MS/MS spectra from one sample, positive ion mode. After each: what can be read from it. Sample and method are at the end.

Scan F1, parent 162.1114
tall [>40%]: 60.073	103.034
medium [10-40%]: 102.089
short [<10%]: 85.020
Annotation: Tentative composition C7H16NO3+. This scan alone may not settle the call. Much of the strong signal is not assigned to this ion. Retention 2.0 min.

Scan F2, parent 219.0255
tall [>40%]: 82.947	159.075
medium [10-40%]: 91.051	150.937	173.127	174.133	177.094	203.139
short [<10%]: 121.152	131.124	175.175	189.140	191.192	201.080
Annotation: Likely inorganic or metal-containing ion. This scan alone may not settle the call. Retention 2.0 min.

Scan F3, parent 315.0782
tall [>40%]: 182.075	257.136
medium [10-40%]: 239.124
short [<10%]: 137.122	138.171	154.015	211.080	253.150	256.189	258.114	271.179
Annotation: Tentative composition C10H16N2NaO8+. This scan alone may not settle the call. Much of the strong signal is not assigned to this ion. Retention 2.0 min.

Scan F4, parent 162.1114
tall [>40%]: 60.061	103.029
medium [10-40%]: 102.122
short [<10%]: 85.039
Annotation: Tentative composition C7H16NO3+. This scan alone may not settle the call. Much of the strong signal is not assigned to this ion. Retention 2.0 min.

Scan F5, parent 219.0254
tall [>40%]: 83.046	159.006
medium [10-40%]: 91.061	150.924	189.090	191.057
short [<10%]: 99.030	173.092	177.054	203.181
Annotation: Likely inorganic or metal-containing ion. This scan alone may not settle the call. Retention 2.0 min.

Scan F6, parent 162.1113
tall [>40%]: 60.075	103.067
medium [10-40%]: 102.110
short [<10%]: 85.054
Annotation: Tentative composition C7H16NO3+. This scan alone may not settle the call. Much of the strong signal is not assigned to this ion. Retention 2.0 min.

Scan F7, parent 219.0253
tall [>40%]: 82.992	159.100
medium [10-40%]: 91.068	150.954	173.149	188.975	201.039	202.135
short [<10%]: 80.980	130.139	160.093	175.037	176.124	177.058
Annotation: Likely inorganic or metal-containing ion. This scan alone may not settle the call. Retention 2.0 min.

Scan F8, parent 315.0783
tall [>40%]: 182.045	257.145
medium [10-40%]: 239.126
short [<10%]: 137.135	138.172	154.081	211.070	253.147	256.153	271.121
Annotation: Tentative composition C10H16N2NaO8+. This scan alone may not settle the call. Much of the strong signal is not assigned to this ion. Retention 2.0 min.

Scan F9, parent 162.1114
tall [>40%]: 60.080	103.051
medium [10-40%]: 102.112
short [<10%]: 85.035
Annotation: Tentative composition C7H16NO3+. This scan alone may not settle the call. Retention 2.0 min.

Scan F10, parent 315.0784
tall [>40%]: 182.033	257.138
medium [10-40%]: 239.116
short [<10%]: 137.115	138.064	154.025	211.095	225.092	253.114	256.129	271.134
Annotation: Tentative composition C10H16N2NaO8+. This scan alone may not settle the call. Much of the strong signal is not assigned to this ion. Retention 2.1 min.

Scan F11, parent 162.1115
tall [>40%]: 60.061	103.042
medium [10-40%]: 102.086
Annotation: The ion is C7H16NO3+. This scan alone may not settle the call. Much of the strong signal is not assigned to this ion. Retention 2.1 min.

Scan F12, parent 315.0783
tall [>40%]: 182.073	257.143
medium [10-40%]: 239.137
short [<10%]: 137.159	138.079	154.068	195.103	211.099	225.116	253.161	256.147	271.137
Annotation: Tentative composition C10H16N2NaO8+. This scan alone may not settle the call. Much of the strong signal is not assigned to this ion. Retention 2.1 min.

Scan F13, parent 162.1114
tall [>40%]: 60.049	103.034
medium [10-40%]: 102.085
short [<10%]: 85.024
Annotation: Tentative composition C7H16NO3+. This scan alone may not settle the call. Much of the strong signal is not assigned to this ion. Retention 2.1 min.

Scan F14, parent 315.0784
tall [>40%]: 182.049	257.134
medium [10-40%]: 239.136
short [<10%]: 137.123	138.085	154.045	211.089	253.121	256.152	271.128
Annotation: The ion is C10H16N2NaO8+. This scan alone may not settle the call. Much of the strong signal is not assigned to this ion. Retention 2.1 min.

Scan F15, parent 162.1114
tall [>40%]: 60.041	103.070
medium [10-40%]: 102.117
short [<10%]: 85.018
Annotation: Tentative composition C7H16NO3+. This scan alone may not settle the call. Much of the strong signal is not assigned to this ion. Retention 2.1 min.

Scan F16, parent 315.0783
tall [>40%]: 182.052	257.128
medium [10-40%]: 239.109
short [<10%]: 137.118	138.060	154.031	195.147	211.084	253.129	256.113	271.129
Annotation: Tentative composition C10H16N2NaO8+. This scan alone may not settle the call. Much of the strong signal is not assigned to this ion. Retention 2.1 min.

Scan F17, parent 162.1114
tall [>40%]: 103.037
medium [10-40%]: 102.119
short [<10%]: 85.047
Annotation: Tentative composition C7H16NO3+. Much of the strong signal is not assigned to this ion. Retention 2.1 min.

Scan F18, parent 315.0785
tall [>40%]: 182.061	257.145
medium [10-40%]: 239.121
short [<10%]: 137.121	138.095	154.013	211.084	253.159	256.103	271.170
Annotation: Tentative composition C10H16N2NaO8+. This scan alone may not settle the call. Much of the strong signal is not assigned to this ion. Retention 2.1 min.

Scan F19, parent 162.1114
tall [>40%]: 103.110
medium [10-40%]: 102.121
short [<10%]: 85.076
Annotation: Tentative composition C7H16NO3+. This scan alone may not settle the call. Much of the strong signal is not assigned to this ion. Retention 2.1 min.

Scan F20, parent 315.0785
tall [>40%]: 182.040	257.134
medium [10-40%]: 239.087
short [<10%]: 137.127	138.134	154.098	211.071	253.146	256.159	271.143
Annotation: Tentative composition C10H16N2NaO8+. This scan alone may not settle the call. Much of the strong signal is not assigned to this ion. Retention 2.1 min.

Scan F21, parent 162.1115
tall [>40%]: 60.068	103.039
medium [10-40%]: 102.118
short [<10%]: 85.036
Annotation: Tentative composition C7H16NO3+. This scan alone may not settle the call. Much of the strong signal is not assigned to this ion. Retention 2.1 min.

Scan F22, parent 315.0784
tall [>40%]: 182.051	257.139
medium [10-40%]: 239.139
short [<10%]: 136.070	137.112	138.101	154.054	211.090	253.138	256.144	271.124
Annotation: Tentative composition C10H16N2NaO8+. This scan alone may not settle the call. Much of the strong signal is not assigned to this ion. Retention 2.1 min.

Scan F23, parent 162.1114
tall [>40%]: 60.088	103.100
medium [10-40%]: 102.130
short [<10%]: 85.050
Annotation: Tentative composition C7H16NO3+. This scan alone may not settle the call. Much of the strong signal is not assigned to this ion. Retention 2.1 min.

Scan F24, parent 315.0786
tall [>40%]: 182.033	257.087
medium [10-40%]: 239.066 [C10H11N2O5+ (H5NaO3 lost)]
short [<10%]: 137.074	138.054	154.030	211.046 [C6H11O8+]	253.113	256.094	271.115
Annotation: [M+Na]+ of C10H16N2O8, probably EDTA, O=C(O)CN(CCN(CC(=O)O)CC(=O)O)CC(=O)O. This scan alone may not settle the call. Retention 2.2 min.
Possible structures for C10H16N2O8 [M+Na]+ (probability): EDTA, O=C(O)CN(CCN(CC(=O)O)CC(=O)O)CC(=O)O (0.76); other (0.24)

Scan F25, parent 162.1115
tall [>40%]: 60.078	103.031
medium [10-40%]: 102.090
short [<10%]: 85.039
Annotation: Tentative composition C7H16NO3+. Much of the strong signal is not assigned to this ion. Retention 2.2 min.

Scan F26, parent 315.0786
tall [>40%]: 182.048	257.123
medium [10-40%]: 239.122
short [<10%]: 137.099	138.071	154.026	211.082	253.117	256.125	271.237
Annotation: Tentative composition C10H16N2NaO8+. This scan alone may not settle the call. Much of the strong signal is not assigned to this ion. Retention 2.2 min.

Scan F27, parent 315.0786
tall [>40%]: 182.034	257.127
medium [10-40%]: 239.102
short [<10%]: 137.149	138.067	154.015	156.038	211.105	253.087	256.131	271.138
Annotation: Tentative composition C10H16N2NaO8+. This scan alone may not settle the call. Much of the strong signal is not assigned to this ion. Retention 2.2 min.

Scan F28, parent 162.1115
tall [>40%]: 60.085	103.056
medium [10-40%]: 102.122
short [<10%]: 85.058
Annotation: The ion is C7H16NO3+. This scan alone may not settle the call. Much of the strong signal is not assigned to this ion. Retention 2.2 min.

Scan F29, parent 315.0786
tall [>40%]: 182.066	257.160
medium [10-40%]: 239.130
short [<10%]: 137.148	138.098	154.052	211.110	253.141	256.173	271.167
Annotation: Tentative composition C10H16N2NaO8+. This scan alone may not settle the call. Much of the strong signal is not assigned to this ion. Retention 2.2 min.

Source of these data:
Organism or sample type: Homo sapiens
Instrument: LTQ Orbitrap Velos (Thermo Scientific)
Material: maternal plasma
Data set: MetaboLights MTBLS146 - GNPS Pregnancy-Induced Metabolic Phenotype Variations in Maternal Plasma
